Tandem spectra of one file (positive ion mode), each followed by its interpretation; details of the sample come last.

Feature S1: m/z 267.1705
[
75.0443 -- 10 (C3H7O2+ (C11H16N2O lost))
83.0494 -- 8 (C5H7O+ (C9H16N2O2 lost))
89.0598 -- 25
95.0492 -- 7 (C6H7O+ (C8H16N2O2 lost))
99.0441 -- 9 (C5H7O2+ (C9H16N2O lost))
101.0598 -- 17 (C5H9O2+ (C9H14N2O lost))
103.0753 -- 6 (C5H11O2+ (C9H12N2O lost))
109.0649 -- 44 (C7H9O+ (C7H14N2O2 lost))
111.0442 -- 37 (C6H7O2+ (C8H16N2O lost))
119.0705 -- 7 (C5H11O3+ (C9H12N2 lost))
121.0649 -- 6 (C8H9O+ (C6H14N2O2 lost))
125.0598 -- 15 (C7H9O2+ (C7H14N2O lost))
128.0403 -- 100
129.0546 -- 33 (C6H9O3+ (C8H14N2 lost))
133.0861 -- 7
139.0391 -- 20 (C7H7O3+ (C7H16N2 lost))
141.0550 -- 7 (C7H9O3+ (C7H14N2 lost))
143.0704 -- 33 (C7H11O3+ (C7H12N2 lost))
151.0965 -- 6
171.0654 -- 8
173.0381 -- 65
185.0811 -- 10
188.0615 -- 46
231.1492 -- 15 (C14H19N2O+ (2 H2O lost))
249.1274 -- 6
249.1596 -- 13 (C14H21N2O2+ (H2O lost))
250.1071 -- 6
267.1711 -- 61 (C14H23N2O3+ precursor)
]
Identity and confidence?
Likely formula C14H22N2O3 ([M+H]+, ion C14H23N2O3+). A better scan would help confirm this. It comes off at 219 s.

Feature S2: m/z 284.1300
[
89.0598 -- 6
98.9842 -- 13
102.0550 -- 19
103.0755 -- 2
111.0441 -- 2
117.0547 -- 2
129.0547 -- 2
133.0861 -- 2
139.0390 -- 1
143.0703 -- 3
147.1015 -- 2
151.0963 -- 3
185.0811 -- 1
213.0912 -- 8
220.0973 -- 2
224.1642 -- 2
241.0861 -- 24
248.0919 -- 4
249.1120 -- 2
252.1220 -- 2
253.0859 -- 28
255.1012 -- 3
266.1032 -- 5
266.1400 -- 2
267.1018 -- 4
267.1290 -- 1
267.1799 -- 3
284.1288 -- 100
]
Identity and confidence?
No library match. No formula scored well. Low-mass fragments fit 147.1015 C7H15O3+, 143.0703 C7H11O3+, 139.0390 C7H7O3+, 133.0861 C6H13O3+, 129.0547 C6H9O3+, 117.0547 C5H9O3+, 111.0441 C6H7O2+, 103.0755 C5H11O2+, 102.0550 C4H8NO2+, 89.0598 C4H9O2+. Possible markers: 89.0598 (polyethylene glycol unit). It comes off at 220 s.

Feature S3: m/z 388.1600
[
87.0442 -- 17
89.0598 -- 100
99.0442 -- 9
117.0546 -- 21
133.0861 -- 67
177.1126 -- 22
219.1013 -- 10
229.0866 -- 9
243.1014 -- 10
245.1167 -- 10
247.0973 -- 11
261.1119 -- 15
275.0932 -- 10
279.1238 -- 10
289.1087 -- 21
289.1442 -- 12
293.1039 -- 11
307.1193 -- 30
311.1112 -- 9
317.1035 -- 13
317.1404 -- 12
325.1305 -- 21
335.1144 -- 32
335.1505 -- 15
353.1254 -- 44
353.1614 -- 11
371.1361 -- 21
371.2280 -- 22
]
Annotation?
Likely formula C17H22O9 ([M+NH4]+, ion C17H26NO9+). It comes off at 224 s.

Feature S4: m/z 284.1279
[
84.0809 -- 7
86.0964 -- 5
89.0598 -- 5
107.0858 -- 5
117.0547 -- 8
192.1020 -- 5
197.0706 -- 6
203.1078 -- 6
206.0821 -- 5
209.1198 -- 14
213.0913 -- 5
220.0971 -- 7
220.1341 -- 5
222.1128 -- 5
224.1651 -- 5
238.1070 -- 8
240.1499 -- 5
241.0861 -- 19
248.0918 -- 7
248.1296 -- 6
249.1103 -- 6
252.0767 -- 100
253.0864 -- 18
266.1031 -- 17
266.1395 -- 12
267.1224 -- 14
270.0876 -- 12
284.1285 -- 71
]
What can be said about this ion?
Best ion formula, uncertain: C17H18NO3+. It comes off at 225 s.

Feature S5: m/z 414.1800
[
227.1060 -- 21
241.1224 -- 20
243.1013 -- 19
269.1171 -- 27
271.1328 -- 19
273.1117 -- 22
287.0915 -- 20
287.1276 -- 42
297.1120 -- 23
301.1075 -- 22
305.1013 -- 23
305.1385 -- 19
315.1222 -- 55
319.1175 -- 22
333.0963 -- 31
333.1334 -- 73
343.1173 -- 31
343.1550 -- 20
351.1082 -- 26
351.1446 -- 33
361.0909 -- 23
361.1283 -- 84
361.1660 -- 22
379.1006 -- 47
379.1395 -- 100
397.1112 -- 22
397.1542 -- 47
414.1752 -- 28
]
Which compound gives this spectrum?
Reads as metal adduct ion. It comes off at 230 s.

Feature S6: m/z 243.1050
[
91.0542 -- 89 (C7H7+ (C5H12O3S lost))
105.0699 -- 13 (C8H9+ (C4H10O3S lost))
117.0698 -- 12 (C9H9+ (C3H10O3S lost))
119.0855 -- 5 (C9H11+ (C3H8O3S lost))
128.0620 -- 14 (C10H8+•)
143.0855 -- 100 (C11H11+ (CH8O3S lost))
161.0961 -- 81 (C11H13O+ (CH6O2S lost))
225.0944 -- 20 (C12H17O2S+ (H2O lost))
243.1044 -- 14 (C12H19O3S+ precursor)
]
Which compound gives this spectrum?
Likely formula C12H18O3S ([M+H]+, ion C12H19O3S+). Class: Benzene and substituted derivatives. It comes off at 234 s.

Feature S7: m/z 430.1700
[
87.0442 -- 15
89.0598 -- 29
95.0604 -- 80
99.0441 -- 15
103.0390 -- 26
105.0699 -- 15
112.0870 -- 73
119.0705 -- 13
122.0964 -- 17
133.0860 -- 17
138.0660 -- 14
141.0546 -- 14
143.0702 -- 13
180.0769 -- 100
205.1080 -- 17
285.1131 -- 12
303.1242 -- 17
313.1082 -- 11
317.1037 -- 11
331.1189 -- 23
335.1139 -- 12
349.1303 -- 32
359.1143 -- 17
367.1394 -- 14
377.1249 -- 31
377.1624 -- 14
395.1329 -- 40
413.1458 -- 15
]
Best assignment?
Ion formula C19H28NO10+; adduct and structure open. A better scan would help confirm this. It comes off at 235 s.

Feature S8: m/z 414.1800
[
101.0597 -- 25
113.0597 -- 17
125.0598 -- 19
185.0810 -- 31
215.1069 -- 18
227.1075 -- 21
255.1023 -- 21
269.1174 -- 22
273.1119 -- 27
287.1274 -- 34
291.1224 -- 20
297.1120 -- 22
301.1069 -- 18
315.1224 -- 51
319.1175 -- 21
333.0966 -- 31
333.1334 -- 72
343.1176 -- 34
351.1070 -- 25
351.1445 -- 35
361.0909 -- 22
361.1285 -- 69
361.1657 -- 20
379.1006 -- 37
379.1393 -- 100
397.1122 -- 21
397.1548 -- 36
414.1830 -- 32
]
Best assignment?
Reads as metal adduct ion. It comes off at 236 s.

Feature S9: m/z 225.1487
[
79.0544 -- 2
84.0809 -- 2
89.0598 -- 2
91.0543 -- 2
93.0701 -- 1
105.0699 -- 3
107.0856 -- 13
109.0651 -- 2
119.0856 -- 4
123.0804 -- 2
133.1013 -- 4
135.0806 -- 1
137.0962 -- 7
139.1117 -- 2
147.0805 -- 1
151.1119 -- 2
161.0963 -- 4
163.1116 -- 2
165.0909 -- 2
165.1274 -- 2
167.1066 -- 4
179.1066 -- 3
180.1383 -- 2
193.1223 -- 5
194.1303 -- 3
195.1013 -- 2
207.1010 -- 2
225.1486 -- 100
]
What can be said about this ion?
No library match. No formula scored well. Precursor loses CH4O to 193.1223, C2H6O to 179.1066, C2H4O2 to 165.1274. Low-mass fragments fit 165.1274 C11H17O+, 163.1116 C11H15O+, 151.1119 C10H15O+, 139.1117 C9H15O+, 137.0962 C9H13O+, 135.0806 C9H11O+, 133.1013 C10H13+, 123.0804 C8H11O+, 119.0856 C9H11+, 109.0651 C7H9O+, 107.0856 C8H11+, 105.0699 C8H9+, 93.0701 C7H9+, 91.0543 C7H7+, 89.0598 C4H9O2+, 79.0544 C6H7+. It comes off at 237 s.

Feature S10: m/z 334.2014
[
86.0966 -- 1 (C5H12N+)
97.0649 -- 1 (C6H9O+)
105.0700 -- 1 (C8H9+)
107.0856 -- 1 (C8H11+)
169.0861 -- 1 (C9H13O3+ (C10H15NO lost))
174.0915 -- 13 (C11H12NO+ (C8H16O3 lost))
175.0869 -- 1
176.1439 -- 1 (C12H18N+ (C7H10O4 lost))
179.0705 -- 1 (C10H11O3+ (C9H17NO lost))
193.0867 -- 1 (C11H13O3+ (C8H15NO lost))
207.1022 -- 1 (C12H15O3+ (C7H13NO lost))
221.0930 -- 1
235.0959 -- 1 (C13H15O4+ (C6H13N lost))
239.0915 -- 1
253.1066 -- 2
263.0922 -- 1
271.1179 -- 1
281.1024 -- 2
281.1382 -- 1
288.1252 -- 1
288.1941 -- 1
290.2120 -- 1 (C18H28NO2+ (CO2 lost))
299.1127 -- 2
316.1211 -- 2
316.1584 -- 1
316.1913 -- 11 (C19H26NO3+ (H2O lost))
317.1522 -- 1
334.2021 -- 100 (C19H28NO4+ precursor)
]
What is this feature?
Likely formula C19H27NO4 ([M+H]+, ion C19H28NO4+). It comes off at 241 s.

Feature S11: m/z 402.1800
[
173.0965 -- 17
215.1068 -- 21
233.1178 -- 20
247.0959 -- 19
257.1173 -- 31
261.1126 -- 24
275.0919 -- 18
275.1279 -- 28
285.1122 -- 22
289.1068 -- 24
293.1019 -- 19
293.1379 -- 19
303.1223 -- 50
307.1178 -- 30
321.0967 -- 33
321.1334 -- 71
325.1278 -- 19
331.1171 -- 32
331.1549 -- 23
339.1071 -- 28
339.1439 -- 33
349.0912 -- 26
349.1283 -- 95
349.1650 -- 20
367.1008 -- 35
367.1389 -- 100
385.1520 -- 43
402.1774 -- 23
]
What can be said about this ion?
Reads as calcium adduct ion (CaC17H32NO7+). It comes off at 247 s.

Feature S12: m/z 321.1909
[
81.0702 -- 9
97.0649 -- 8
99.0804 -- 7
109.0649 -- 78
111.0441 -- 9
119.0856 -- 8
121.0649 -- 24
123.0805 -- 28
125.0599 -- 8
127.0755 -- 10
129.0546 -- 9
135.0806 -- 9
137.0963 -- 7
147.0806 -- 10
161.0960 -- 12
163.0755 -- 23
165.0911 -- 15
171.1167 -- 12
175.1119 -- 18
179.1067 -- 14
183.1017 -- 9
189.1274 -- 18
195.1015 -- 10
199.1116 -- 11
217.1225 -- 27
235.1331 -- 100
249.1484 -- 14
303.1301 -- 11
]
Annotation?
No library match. Candidate ion formulas, none certain: C15H29O7+, score 0.51. Top candidate: [M+H]+ of C15H28O7. If C15H29O7+: main product ions: 249.1484 C15H21O3+, 235.1331 C14H19O3+, 217.1225 C14H17O2+, 189.1274 C13H17O+, 175.1119 C12H15O+, 171.1167 C13H15+, 165.0911 C10H13O2+, 163.0755 C10H11O2+, 161.0960 C11H13O+, 147.0806 C10H11O+, 137.0963 C9H13O+, 135.0806 C9H11O+, 129.0546 C6H9O3+, 127.0755 C7H11O2+, 125.0599 C7H9O2+, 123.0805 C8H11O+, 121.0649 C8H9O+, 119.0856 C9H11+, 111.0441 C6H7O2+, 109.0649 C7H9O+, 99.0804 C6H11O+, 97.0649 C6H9O+, 81.0702 C6H9+. It comes off at 247 s.

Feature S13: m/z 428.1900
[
241.1223 -- 28
245.1176 -- 22 (C15H17O3+ (C5H13NO6 lost))
255.1015 -- 25
257.1172 -- 24
269.1170 -- 24 (C17H17O3+ (C3H13NO6 lost))
273.1119 -- 30
283.1328 -- 25 (C18H19O3+ (C2H11NO6 lost))
287.1276 -- 30 (C17H19O4+ (C3H11NO5 lost))
301.1067 -- 40 (C17H17O5+ (C3H13NO4 lost))
301.1432 -- 34 (C18H21O4+ (C2H9NO5 lost))
311.1272 -- 24 (C19H19O4+ (CH11NO5 lost))
315.1219 -- 27 (C18H19O5+ (C2H11NO4 lost))
319.1175 -- 33 (C17H19O6+ (C3H11NO3 lost))
329.1011 -- 36 (C18H17O6+ (C2H13NO3 lost))
329.1384 -- 66 (C19H21O5+ (CH9NO4 lost))
333.1333 -- 30 (C18H21O6+ (C2H9NO3 lost))
347.1120 -- 67 (C18H19O7+ (C2H11NO2 lost))
347.1495 -- 57 (C19H23O6+ (CH7NO3 lost))
357.1335 -- 47 (C20H21O6+ (H9NO3 lost))
365.1230 -- 53 (C18H21O8+ (C2H9NO lost))
365.1615 -- 23
375.1062 -- 54
375.1447 -- 97 (C20H23O7+ (2 H2O + NH3 lost))
393.1167 -- 100
393.1557 -- 99 (C20H25O8+ (H2O + NH3 lost))
411.1279 -- 48
411.1668 -- 43
428.1954 -- 28 (C20H30NO9+ precursor)
]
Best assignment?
Likely formula C20H26O9 ([M+NH4]+, ion C20H30NO9+). It comes off at 250 s.

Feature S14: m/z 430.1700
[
117.0547 -- 85 (C5H9O3+)
229.1218 -- 12 (C15H17O2+)
243.1017 -- 15
257.1174 -- 14 (C16H17O3+ (C3H11NO7 lost))
259.1322 -- 12 (C16H19O3+ (C3H9NO7 lost))
261.1125 -- 15 (C15H17O4+ (C4H11NO6 lost))
285.1129 -- 17 (C17H17O4+ (C2H11NO6 lost))
287.1285 -- 12 (C17H19O4+ (C2H9NO6 lost))
289.1072 -- 18 (C16H17O5+ (C3H11NO5 lost))
291.8728 -- 59
303.1227 -- 23 (C17H19O5+ (C2H9NO5 lost))
313.1073 -- 13 (C18H17O5+ (CH11NO5 lost))
317.1022 -- 15 (C17H17O6+ (C2H11NO4 lost))
321.1339 -- 15 (C17H21O6+ (C2H7NO4 lost))
331.1178 -- 37 (C18H19O6+ (CH9NO4 lost))
331.1546 -- 21
335.1125 -- 20 (C17H19O7+ (C2H9NO3 lost))
349.1290 -- 45 (C18H21O7+ (CH7NO3 lost))
349.1651 -- 13
359.1124 -- 22 (C19H19O7+ (H9NO3 lost))
359.1502 -- 20
367.1393 -- 31 (C18H23O8+ (CH5NO2 lost))
370.7916 -- 100
377.1233 -- 50 (C19H21O8+ (2 H2O + NH3 lost))
377.1612 -- 28
395.1320 -- 64
395.1734 -- 14
413.1434 -- 24 (C19H25O10+ (NH3 lost))
]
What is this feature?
Likely formula C19H24O10 ([M+NH4]+, ion C19H28NO10+). It comes off at 250 s.

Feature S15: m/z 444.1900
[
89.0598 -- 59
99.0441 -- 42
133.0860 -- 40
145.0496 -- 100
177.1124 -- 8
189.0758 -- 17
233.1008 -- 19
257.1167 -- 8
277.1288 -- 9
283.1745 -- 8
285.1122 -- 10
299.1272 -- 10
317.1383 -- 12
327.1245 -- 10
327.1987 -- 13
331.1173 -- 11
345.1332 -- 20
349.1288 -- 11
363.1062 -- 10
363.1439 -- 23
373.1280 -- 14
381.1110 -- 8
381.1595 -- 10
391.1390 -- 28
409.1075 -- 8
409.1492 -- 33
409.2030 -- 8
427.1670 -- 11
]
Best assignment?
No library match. Candidate ion formulas, none certain: C19H31N3O7P+, score 0.51; C20H31ClN3O6+, score 0.14. Top candidate: [M+H]+ of C19H30N3O7P. If C19H31N3O7P+: fragment formulas: 299.1272 C18H19O4+, 285.1122 C17H17O4+, 257.1167 C16H17O3+, 177.1124 C8H17O4+, 145.0496 C6H9O4+, 133.0860 C6H13O3+, 99.0441 C5H7O2+, 89.0598 C4H9O2+. It comes off at 251 s.

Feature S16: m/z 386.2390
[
87.0442 -- 100 (C4H7O2+)
89.0598 -- 13 (C4H9O2+)
117.0546 -- 4 (C5H9O3+)
133.0860 -- 10 (C6H13O3+)
259.1332 -- 5
287.1281 -- 8
291.1231 -- 4
305.1024 -- 5
305.1388 -- 11
315.1230 -- 6
323.1132 -- 6
323.1496 -- 5
333.0966 -- 4
333.1337 -- 12
351.1072 -- 7
351.1449 -- 17
369.1176 -- 5
369.1558 -- 8
369.2125 -- 5 (C16H33O9+ (NH3 lost))
]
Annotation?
Likely formula C16H32O9 ([M+NH4]+, ion C16H36NO9+). It comes off at 260 s.

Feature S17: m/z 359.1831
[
83.0492 -- 6 (C5H7O+)
95.0491 -- 7 (C6H7O+)
105.0699 -- 6 (C8H9+)
107.0855 -- 6 (C8H11+)
109.0649 -- 10 (C7H9O+)
119.0856 -- 7 (C9H11+)
131.1067 -- 100 (C7H15O2+)
133.1015 -- 6 (C10H13+)
135.0805 -- 5 (C9H11O+)
139.0154 -- 8
145.1014 -- 6 (C11H13+)
161.0963 -- 6 (C11H13O+ (C8H15NaO4 lost))
163.0755 -- 5 (C10H11O2+ (C9H17NaO3 lost))
165.0912 -- 5 (C10H13O2+ (C9H15NaO3 lost))
175.1122 -- 6 (C12H15O+ (C7H13NaO4 lost))
189.0911 -- 6 (C12H13O2+ (C7H15NaO3 lost))
203.1066 -- 6 (C13H15O2+ (C6H13NaO3 lost))
217.0860 -- 7 (C13H13O3+ (C6H15NaO2 lost))
229.0839 -- 57 (C12H14NaO3+ (C7H14O2 lost))
235.0968 -- 6 (C13H15O4+ (C6H13NaO lost))
277.1070 -- 6
278.1091 -- 6
296.1203 -- 6
306.1387 -- 6
313.1443 -- 6
324.1145 -- 11
324.1494 -- 8
342.1260 -- 6
]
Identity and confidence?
Best ion formula, uncertain: C19H28NaO5+. A better scan would help confirm this. It comes off at 271 s.

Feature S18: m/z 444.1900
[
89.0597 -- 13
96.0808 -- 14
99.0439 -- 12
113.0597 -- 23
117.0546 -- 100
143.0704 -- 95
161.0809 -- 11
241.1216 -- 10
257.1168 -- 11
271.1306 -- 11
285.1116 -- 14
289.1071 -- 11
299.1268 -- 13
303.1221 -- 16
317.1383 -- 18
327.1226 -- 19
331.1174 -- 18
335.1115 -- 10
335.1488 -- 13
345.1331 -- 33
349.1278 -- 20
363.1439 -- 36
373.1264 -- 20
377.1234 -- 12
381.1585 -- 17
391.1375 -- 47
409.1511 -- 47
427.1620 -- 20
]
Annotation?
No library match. No formula scored well. Low-mass fragments fit 161.0809 C7H13O4+, 143.0704 C7H11O3+, 117.0546 C5H9O3+, 113.0597 C6H9O2+, 99.0439 C5H7O2+, 96.0808 C6H10N+, 89.0597 C4H9O2+. It comes off at 275 s.

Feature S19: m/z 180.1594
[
89.0598 -- 18 (C4H9O2+ (C4H13NO lost))
117.0910 -- 100 (C6H13O2+ (C2H9NO lost))
163.1330 -- 24 (C8H19O3+ (NH3 lost))
]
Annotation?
Tentatively Diethylene glycol diethyl ether, CCOCCOCCOCC (C8H18O3, [M+NH4]+). It comes off at 276 s.
Ranked candidates for C8H18O3 [M+NH4]+: Diethylene glycol diethyl ether, CCOCCOCCOCC, p=0.54; 2,2-diethoxy-1-methoxypropane, CCOC(C)(COC)OCC, p=0.11; 1,1,2-triethoxyethane, CCOCC(OCC)OCC, p=0.03; 1,1-diethoxy-2-methoxypropane, CCOC(OCC)C(C)OC, p=0.03; something else, p=0.29

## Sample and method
Source given for the study: environmental samples
Mass spectrometer: Q Exactive
Run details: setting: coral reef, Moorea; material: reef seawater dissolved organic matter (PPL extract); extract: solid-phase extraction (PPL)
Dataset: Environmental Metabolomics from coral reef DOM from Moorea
